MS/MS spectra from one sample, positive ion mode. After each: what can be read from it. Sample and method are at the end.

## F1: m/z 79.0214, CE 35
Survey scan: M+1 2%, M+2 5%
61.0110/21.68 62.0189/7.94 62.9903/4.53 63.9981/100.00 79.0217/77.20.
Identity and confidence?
Likely Dimethyl sulfoxide, C[S+](C)[O-] or a close isomer (C2H6OS, [M+H]+). (p = 0.87). Retention 97 s.
Fragment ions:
79.0217 precursor
62.9903 CH3OS+ (CH4 lost)
61.0110 C2H5S+ (H2O lost)
Candidates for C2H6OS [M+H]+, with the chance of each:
45% Dimethyl sulfoxide, C[S+](C)[O-]
55% not listed

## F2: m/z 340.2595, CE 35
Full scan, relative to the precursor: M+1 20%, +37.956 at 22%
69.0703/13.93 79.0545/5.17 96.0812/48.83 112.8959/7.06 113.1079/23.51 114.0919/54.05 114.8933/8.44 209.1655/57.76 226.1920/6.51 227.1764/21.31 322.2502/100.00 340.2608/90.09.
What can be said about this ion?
Likely O=C1CCCCCNC(=O)CCCCCNC(=O)CCCCCN1 (C18H33N3O3, [M+H]+). (p = 0.75). Retention 88 s.
Fragment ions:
340.2608 precursor
322.2502 C18H32N3O2+ (H2O lost)
227.1764 C12H23N2O2+
226.1920 C12H24N3O+
209.1655 C12H21N2O+
114.0919 C6H12NO+
113.1079 C6H13N2+
96.0812 C6H10N+
79.0545 C6H7+
69.0703 C5H9+
Candidates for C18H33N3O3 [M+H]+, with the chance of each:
75% O=C1CCCCCNC(=O)CCCCCNC(=O)CCCCCN1
25% not listed

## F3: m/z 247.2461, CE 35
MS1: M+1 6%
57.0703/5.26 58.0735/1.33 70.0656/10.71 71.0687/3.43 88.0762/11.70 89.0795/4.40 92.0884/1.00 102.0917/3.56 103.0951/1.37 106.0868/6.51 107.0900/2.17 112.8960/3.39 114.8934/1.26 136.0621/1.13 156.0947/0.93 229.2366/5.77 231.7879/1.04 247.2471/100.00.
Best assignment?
Composition C14H32NO2+; not identified further. What was isolated is the M+1 isotope of that ion. (p = 0.97). Retention 85 s.

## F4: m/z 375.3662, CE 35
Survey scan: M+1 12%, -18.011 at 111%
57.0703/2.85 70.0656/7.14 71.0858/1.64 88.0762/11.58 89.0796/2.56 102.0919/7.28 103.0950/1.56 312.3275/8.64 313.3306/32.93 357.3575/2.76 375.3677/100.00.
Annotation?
Composition C22H48NO3+; not identified further. What was isolated is the M+1 isotope of that ion. (p = 0.98). Retention 85 s.

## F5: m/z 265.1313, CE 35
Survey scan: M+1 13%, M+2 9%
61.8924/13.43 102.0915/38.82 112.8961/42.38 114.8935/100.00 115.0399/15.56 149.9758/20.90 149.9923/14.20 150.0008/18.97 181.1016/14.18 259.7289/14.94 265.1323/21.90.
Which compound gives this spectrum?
Composition C12H22KN2O2+; not identified further. This ion alone may not settle the call. Much of the strong signal is not assigned to this ion. Retention 94 s.

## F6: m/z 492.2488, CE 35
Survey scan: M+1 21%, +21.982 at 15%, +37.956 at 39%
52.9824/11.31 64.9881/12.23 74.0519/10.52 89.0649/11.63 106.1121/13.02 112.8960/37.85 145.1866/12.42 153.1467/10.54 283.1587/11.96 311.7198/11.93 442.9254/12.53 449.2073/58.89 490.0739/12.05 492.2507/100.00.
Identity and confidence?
Composition C21H44KNO7P+; not identified further. This ion alone may not settle the call. Retention 87 s.

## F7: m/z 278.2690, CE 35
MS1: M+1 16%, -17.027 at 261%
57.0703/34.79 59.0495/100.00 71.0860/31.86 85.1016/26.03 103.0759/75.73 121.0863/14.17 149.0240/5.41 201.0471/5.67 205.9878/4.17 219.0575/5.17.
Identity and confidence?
[M+NH4]+ of C15H32O3; a weak lead is 1-[2-(2-methoxyethoxy)ethoxy]decane, CCCCCCCCCCOCCOCCOC or something close to it. (p = 0.52). Retention 92 s.
Fragment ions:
121.0863 C5H13O3+
103.0759 C5H11O2+
85.1016 C6H13+
71.0860 C5H11+
59.0495 C3H7O+
57.0703 C4H9+
Candidates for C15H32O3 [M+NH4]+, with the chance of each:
52% 1-[2-(2-methoxyethoxy)ethoxy]decane, CCCCCCCCCCOCCOCCOC
4% 2-(1-decoxypropan-2-yloxy)ethanol, CCCCCCCCCCOCC(C)OCCO
44% not listed

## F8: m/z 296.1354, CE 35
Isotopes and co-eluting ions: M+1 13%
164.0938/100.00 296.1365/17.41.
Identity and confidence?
Likely formula C12H17N5O4 ([M+H]+, ion C12H18N5O4+). A better scan would help confirm this. (p = 0.71). Retention 92 s.
Fragment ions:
296.1365 precursor
164.0938 C7H10N5+
Candidates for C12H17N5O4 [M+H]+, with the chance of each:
35% N6,N6-Dimethyladenosine, CN(C)c1ncnc2c1ncn2C1OC(CO)C(O)C1O
4% n6-ethyladenosine, CCNc1ncnc2c1ncn2C1OC(CO)C(O)C1O
61% not listed

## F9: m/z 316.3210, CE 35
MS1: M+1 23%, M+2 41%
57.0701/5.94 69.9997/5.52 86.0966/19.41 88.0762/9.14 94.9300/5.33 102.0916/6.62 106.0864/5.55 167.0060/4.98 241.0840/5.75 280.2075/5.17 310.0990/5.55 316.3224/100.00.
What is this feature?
Best ion formula, uncertain: C19H42NO2+. (p = 0.66). Retention 87 s.
Fragment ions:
316.3224 precursor
57.0701 C4H9+

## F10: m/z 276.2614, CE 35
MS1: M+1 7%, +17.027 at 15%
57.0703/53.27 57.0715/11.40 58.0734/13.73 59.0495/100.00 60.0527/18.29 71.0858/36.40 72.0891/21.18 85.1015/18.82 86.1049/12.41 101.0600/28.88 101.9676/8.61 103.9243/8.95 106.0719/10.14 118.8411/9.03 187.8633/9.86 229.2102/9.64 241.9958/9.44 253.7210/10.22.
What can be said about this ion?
Likely formula C16H34O3 ([M+H]+, ion C16H35O3+). What was isolated is the M+1 isotope of that ion. (p = 0.92). Retention 92 s.

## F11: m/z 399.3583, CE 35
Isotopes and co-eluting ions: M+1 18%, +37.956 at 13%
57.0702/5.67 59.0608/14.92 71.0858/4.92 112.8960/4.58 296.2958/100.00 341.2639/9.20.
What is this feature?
Likely pendecamaine, CCCCCCCCCCCCCCCC(=O)NCCC[N+](C)(C)CC(=O)[O-] or a close isomer (C23H46N2O3, [M+H]+). Class: Carboxylic acids and derivatives. (p = 0.77). Retention 85 s.
Fragment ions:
296.2958 C19H38NO+
71.0858 C5H11+
59.0608 C2H7N2+
57.0702 C4H9+
Candidates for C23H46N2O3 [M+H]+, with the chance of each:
77% pendecamaine, CCCCCCCCCCCCCCCC(=O)NCCC[N+](C)(C)CC(=O)[O-]
23% not listed

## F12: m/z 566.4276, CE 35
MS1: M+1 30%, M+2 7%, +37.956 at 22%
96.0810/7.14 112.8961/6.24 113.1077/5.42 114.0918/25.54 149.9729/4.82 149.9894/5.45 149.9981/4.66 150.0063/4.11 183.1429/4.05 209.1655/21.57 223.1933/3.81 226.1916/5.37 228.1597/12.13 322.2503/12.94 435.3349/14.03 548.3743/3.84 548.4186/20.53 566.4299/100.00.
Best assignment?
[M+H]+ of C30H55N5O5; best candidate, uncertain: O=C1CCCCCNC(=O)CCCCCNC(=O)CCCCCNC(=O)CCCCCNC(=O)CCCCCN1. (p = 0.55). Retention 91 s.
Fragment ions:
566.4299 precursor
548.4186 C30H54N5O4+ (H2O lost)
435.3349 C24H43N4O3+
322.2503 C18H32N3O2+
228.1597 C12H22NO3+
226.1916 C12H24N3O+
223.1933 C12H23N4+
209.1655 C12H21N2O+
114.0918 C6H12NO+
113.1077 C6H13N2+
96.0810 C6H10N+
Candidates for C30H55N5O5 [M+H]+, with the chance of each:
55% O=C1CCCCCNC(=O)CCCCCNC(=O)CCCCCNC(=O)CCCCCNC(=O)CCCCCN1
45% not listed

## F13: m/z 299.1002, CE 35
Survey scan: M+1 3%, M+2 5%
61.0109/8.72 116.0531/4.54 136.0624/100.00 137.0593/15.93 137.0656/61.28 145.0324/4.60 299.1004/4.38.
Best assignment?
[M+H]+ of C11H15N5O3S; a weak lead is 5'-methylthioadenosine, CSCC1OC(n2cnc3c(N)ncnc32)C(O)C1O or something close to it. What was isolated is the M+1 isotope of that ion. (p = 0.59). Retention 94 s.

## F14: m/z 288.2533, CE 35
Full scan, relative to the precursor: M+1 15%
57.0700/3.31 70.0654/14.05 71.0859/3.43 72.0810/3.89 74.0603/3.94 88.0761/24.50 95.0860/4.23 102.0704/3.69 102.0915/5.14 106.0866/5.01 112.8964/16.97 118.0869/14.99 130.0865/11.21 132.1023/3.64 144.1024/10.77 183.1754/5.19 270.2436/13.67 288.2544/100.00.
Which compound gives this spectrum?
Likely formula C16H33NO3 ([M+H]+, ion C16H34NO3+). (p = 0.86). Retention 90 s.
Fragment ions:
288.2544 precursor
270.2436 C16H32NO2+ (H2O lost)
183.1754 C12H23O+
144.1024 C7H14NO2+
132.1023 C6H14NO2+
130.0865 C6H12NO2+
118.0869 C5H12NO2+
106.0866 C4H12NO2+
102.0915 C5H12NO+
95.0860 C7H11+
88.0761 C4H10NO+
74.0603 C3H8NO+
72.0810 C4H10N+
71.0859 C5H11+
70.0654 C4H8N+
57.0700 C4H9+

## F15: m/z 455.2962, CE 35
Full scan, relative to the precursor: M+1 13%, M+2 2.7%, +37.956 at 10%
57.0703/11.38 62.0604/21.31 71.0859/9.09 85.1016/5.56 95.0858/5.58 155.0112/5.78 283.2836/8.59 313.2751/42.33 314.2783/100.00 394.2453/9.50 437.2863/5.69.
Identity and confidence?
Composition C21H45NO7P+; not identified further. What was isolated is the M+1 isotope of that ion. Retention 84 s.

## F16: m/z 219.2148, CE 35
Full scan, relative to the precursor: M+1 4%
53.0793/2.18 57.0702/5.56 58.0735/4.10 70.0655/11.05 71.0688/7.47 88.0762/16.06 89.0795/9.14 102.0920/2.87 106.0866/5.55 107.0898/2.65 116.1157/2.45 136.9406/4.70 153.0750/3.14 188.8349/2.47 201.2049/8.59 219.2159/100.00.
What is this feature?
Composition C12H28NO2+; not identified further. What was isolated is the M+1 isotope of that ion. Retention 94 s.

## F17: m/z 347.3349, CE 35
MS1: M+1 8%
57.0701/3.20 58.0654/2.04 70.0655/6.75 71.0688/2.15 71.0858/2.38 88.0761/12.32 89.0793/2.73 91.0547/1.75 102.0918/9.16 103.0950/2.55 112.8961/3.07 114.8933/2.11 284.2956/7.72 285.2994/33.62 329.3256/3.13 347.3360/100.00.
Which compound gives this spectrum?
Composition C20H44NO3+; not identified further. What was isolated is the M+1 isotope of that ion. (p = 0.96). Retention 85 s.

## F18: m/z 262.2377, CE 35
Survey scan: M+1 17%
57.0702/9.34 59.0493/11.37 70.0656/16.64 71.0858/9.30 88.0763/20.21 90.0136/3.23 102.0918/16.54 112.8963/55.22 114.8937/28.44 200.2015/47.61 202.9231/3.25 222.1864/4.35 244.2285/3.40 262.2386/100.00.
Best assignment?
Composition C14H32NO3+; not identified further. (p = 0.99). Retention 90 s.
Fragment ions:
262.2386 precursor
244.2285 C14H30NO2+ (H2O lost)
200.2015 C12H26NO+ (C2H6O2 lost)
102.0918 C5H12NO+
88.0763 C4H10NO+
71.0858 C5H11+
70.0656 C4H8N+
59.0493 C3H7O+
57.0702 C4H9+

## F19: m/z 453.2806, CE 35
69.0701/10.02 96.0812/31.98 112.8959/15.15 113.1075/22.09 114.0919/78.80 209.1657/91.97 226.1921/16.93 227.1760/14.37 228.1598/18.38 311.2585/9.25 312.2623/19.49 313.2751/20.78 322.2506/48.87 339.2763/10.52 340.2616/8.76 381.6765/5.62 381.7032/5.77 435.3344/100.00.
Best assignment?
Best ion formula, uncertain: C21H43NO7P+. What was isolated is the M+1 isotope of that ion. The spectrum may be mixed. Retention 87 s.

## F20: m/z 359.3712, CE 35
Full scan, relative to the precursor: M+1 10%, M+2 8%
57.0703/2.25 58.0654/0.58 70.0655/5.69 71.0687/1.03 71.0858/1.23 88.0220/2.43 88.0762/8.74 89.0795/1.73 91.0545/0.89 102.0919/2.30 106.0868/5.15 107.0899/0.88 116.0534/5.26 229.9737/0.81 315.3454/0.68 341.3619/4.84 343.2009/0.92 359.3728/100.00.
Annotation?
Composition C22H48NO2+; not identified further. What was isolated is the M+1 isotope of that ion. (p = 0.97). Retention 85 s.

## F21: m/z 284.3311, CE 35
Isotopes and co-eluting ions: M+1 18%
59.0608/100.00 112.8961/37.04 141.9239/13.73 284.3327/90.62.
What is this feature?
Best ion formula, uncertain: C19H42N+. Much of the strong signal is not assigned to this ion. Retention 87 s.

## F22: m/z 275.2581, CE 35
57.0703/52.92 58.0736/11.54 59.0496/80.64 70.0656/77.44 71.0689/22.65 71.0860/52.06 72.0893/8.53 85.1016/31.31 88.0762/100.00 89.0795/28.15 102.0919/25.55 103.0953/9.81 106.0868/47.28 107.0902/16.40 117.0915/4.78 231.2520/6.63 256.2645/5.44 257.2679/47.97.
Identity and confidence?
No confident formula. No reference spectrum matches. The spectrum may be mixed. Retention 86 s.

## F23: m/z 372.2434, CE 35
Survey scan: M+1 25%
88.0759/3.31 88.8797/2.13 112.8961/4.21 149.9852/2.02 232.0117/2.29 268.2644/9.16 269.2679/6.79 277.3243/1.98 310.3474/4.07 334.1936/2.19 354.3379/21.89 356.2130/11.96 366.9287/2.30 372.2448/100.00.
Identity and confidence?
Composition C25H30N3+; not identified further. A better scan would help confirm this. Retention 86 s.

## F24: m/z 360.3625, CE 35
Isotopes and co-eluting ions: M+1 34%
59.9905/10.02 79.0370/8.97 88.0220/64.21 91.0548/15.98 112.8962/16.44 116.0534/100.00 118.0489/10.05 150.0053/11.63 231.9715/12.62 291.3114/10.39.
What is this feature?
Composition C25H46N+; not identified further. A better scan would help confirm this. Much of the strong signal is not assigned to this ion. Retention 87 s.

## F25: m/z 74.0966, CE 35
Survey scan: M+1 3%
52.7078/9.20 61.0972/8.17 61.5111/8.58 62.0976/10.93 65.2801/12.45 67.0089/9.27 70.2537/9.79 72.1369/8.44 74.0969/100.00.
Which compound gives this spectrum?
Composition C4H12N+; not identified further. A better scan would help confirm this. Retention 96 s.

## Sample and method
Organism: Vibrio cholerae
Mass spectrometer: Thermo Fusion Orbitrap
Method: hilic pos
Material: bacterial cells
Strain: N16961 background
Sample: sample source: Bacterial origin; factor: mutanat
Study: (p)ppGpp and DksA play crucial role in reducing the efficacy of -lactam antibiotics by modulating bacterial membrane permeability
